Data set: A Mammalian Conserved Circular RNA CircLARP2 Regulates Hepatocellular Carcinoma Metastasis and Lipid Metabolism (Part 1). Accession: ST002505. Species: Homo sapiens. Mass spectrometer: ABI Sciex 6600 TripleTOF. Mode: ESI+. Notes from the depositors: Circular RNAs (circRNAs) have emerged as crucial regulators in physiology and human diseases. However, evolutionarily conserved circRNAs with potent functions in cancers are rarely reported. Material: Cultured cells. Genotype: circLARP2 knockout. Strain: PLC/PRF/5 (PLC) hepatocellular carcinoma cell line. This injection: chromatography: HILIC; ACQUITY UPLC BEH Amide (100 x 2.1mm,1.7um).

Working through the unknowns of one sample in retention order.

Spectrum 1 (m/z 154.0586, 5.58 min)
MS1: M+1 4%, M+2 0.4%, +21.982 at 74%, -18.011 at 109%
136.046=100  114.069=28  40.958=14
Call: The ion is C4H9N3NaO2+. This ion alone may not settle the call.

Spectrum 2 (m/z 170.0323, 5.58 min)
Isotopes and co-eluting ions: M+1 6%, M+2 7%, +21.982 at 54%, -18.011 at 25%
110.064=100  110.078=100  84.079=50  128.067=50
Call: The ion is C4H9KN3O2+. This ion alone may not settle the call. Much of the strong signal is not assigned to this ion.

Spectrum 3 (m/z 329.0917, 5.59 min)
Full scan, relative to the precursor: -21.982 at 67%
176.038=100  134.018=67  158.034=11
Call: Tentative formulas, best first: C15H18N2NaO3S+, score 0.11.

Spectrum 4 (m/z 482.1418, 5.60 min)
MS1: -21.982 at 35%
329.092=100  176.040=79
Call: Not annotated.

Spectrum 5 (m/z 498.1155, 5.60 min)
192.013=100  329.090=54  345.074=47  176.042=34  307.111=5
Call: Tentative formulas, best first: C20H24N3O10S+, score 0.09.

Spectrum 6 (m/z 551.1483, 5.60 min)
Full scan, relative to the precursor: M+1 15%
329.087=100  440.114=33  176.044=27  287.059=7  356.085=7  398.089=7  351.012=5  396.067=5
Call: Tentative formulas, best first: C24H27N2O13+, score 0.12.

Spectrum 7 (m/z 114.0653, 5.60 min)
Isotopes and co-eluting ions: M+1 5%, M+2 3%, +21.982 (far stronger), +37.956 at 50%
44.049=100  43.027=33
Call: [M+H]+ of C4H7N3O; probably Creatinine, CN1CC(=O)NC1=N or a near isomer. (p = 0.70).
Possible structures for C4H7N3O [M+H]+ (probability): Creatinine, CN1CC(=O)NC1=N 35% | none of these 65%
Peaks: 44.049 C2H6N+ (loss of C2H2N2O)

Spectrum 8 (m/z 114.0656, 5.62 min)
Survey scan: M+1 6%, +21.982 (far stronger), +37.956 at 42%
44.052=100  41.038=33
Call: The ion is C4H8N3O+. This scan alone may not settle the call. Much of the strong signal is not assigned to this ion.

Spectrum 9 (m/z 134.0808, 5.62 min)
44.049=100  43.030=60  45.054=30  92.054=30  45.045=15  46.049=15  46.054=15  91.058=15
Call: Likely formula C5H11NO3 ([M+H]+, ion C5H12NO3+). Much of the strong signal is not assigned to this ion. The spectrum may be mixed.

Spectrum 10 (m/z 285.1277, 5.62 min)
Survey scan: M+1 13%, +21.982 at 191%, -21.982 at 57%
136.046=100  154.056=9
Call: Best ion formula, uncertain: C8H18N6NaO4+. (p = 0.65).
Possible structures for C4H9N3O2 [2M+Na]+ (probability): 3-Guanidinopropionic acid, NC(N)=NCCC(=O)O 23% | none of these 77%

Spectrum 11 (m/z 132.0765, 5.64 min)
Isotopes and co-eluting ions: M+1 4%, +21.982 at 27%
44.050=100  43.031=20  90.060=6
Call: [M+H]+ of C4H9N3O2; probably Creatine, CN(CC(=O)O)C(=N)N or a near isomer. (p = 0.72).
Possible structures for C4H9N3O2 [M+H]+ (probability): Creatine, CN(CC(=O)O)C(=N)N 47% | none of these 53%
Peaks: 44.050 C2H6N+ (loss of C2H4N2O2)

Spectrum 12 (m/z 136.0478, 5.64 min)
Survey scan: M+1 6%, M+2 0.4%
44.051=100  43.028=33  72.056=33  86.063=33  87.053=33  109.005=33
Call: The ion is C4H7N3NaO+. This ion alone may not settle the call. Much of the strong signal is not assigned to this ion.

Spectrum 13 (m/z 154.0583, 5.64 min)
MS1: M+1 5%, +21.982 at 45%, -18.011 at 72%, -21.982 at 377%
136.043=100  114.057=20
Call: The ion is C4H9N3NaO2+. This ion alone may not settle the call. Much of the strong signal is not assigned to this ion.

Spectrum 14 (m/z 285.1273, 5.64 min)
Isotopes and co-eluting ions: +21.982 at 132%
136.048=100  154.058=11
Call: Likely Creatine, CN(CC(=O)O)C(=N)N (C4H9N3O2, [2M+Na]+). Likely class: Carboxylic acids and derivatives. This ion alone may not settle the call. (p = 0.85)

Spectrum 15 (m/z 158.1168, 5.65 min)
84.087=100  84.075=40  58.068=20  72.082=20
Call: Best ion formula, uncertain: C8H16NO2+. Much of the strong signal is not assigned to this ion. The spectrum may be mixed.

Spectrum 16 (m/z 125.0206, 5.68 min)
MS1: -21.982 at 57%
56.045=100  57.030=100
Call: The ion is C4H6NaO3+. This ion alone may not settle the call.

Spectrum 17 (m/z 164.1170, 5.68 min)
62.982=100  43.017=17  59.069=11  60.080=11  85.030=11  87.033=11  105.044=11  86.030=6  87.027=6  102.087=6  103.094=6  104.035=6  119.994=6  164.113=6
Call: Fragments with one fitting formula: 60.080 C3H10N+. The spectrum may be mixed.

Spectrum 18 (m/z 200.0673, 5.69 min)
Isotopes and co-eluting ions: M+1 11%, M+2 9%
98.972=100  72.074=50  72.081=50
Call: Likely formula C7H15NO3 ([M+K]+, ion C7H15KNO3+). Likely class: Organonitrogen compounds. This ion alone may not settle the call. (p = 0.74).
Peaks: 72.081 C4H10N+

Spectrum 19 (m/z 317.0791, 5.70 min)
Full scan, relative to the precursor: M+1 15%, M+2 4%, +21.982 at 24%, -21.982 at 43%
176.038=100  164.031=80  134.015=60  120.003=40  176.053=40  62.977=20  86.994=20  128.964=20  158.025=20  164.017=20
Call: Tentative formulas, best first: C12H17N2O6S+, score 0.49.

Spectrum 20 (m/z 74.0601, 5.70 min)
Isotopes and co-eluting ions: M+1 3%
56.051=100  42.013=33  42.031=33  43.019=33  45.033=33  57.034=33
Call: The ion is C3H8NO+.

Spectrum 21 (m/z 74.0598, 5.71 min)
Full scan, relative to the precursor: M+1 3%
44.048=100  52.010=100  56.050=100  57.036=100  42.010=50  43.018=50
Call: Likely formula C3H7NO ([M+H]+, ion C3H8NO+).

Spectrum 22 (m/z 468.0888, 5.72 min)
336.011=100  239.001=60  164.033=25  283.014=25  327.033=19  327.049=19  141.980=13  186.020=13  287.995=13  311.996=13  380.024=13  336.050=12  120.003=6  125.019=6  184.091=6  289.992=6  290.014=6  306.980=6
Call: Tentative formulas, best first: C19H22N3O7S2+, score 0.23. Losses from the precursor: C5H8O4 to 336.050.

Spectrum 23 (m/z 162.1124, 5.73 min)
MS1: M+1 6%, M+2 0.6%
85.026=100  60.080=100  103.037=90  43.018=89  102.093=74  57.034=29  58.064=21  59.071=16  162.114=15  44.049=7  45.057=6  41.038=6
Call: The ion is C7H16NO3+. (p = 1.00).
Peaks: 103.037 C4H7O3+ (loss of C3H9N) | 102.093 C5H12NO+ (loss of C2H4O2) | 60.080 C3H10N+ | 58.064 C3H8N+ | 57.034 C3H5O+ | 44.049 C2H6N+ | 43.018 C2H3O+ | 41.038 C3H5+

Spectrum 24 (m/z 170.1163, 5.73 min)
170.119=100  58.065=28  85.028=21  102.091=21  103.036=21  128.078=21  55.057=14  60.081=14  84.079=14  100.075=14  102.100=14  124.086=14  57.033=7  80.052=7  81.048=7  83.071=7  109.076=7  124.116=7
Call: The ion is C9H16NO2+. This scan alone may not settle the call. The spectrum may be mixed.

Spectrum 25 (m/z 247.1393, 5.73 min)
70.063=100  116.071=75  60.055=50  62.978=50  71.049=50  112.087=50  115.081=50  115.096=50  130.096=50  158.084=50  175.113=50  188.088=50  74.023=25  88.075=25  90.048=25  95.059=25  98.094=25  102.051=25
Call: The ion is C9H19N4O4+. This scan alone may not settle the call.
